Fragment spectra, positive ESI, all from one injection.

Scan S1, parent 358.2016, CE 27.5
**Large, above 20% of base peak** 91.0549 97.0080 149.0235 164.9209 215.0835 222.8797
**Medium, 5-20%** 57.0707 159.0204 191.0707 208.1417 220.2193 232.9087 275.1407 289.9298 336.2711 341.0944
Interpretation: Best ion formula, uncertain: C21H28NO4+. This scan alone may not settle the call. Some main peaks are unassigned, so the spectrum may be mixed. Elutes at 4.3 min.

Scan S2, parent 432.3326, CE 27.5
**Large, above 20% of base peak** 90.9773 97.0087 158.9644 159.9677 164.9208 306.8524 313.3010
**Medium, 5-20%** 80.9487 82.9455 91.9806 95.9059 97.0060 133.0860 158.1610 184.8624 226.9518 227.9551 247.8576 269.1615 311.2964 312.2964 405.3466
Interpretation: Best ion formula, uncertain: C23H46NO6+. The call may need more than this one scan. Some main peaks are unassigned, so the spectrum may be mixed. Elutes at 4.3 min.

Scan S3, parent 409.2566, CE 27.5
**Large, above 20% of base peak** 71.0863 [C5H11+] 89.0603 90.9772 97.0075 99.0810 [C6H11O+] 164.9208 195.1230 [C8H19O5+] 251.0471 271.1908 [C15H27O4+] 293.1732 [C15H26NaO4+] 409.2560 [C21H38NaO6+ precursor]
**Medium, 5-20%** 57.0708 [C4H9+] 90.0638 117.0914 [C6H13O2+] 133.0862 134.0896 151.0970 [C6H15O4+] 158.9646 196.1263 204.9136 222.8790 252.0506
Interpretation: [M+Na]+ of C21H38O6; best candidate, uncertain: Tricaproin (C6:0), CCCCCC(=O)OCC(COC(=O)CCCCC)OC(=O)CCCCC. Class: Glycerolipids. Elutes at 4.3 min.
Ranked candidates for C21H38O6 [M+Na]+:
- 61% Tricaproin (C6:0), CCCCCC(=O)OCC(COC(=O)CCCCC)OC(=O)CCCCC
- 6% 2,3-bis(2-ethylbutanoyloxy)propyl 2-ethylbutanoate, CCC(CC)C(=O)OCC(COC(=O)C(CC)CC)OC(=O)C(CC)CC
- 6% 2,3-bis(2-methylpentanoyloxy)propyl 2-methylpentanoate, CCCC(C)C(=O)OCC(COC(=O)C(C)CCC)OC(=O)C(C)CCC
- 27% none of these

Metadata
Sample origin: Homo sapiens
Instrument: Thermo Q Exactive Orbitrap
Study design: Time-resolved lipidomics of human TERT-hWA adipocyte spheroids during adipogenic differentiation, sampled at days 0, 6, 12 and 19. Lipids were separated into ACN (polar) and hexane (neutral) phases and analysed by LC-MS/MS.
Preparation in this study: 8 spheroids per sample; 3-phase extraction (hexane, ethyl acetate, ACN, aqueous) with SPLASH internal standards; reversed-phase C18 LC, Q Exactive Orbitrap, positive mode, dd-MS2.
Sample metadata: extract: ACN phase; method: ACN phase; reversed phase C18; positive mode; strain: TERT-hWA; treatment: adipogenic differentiation cocktail; material: Adipocyte spheroids; time: day 12
Data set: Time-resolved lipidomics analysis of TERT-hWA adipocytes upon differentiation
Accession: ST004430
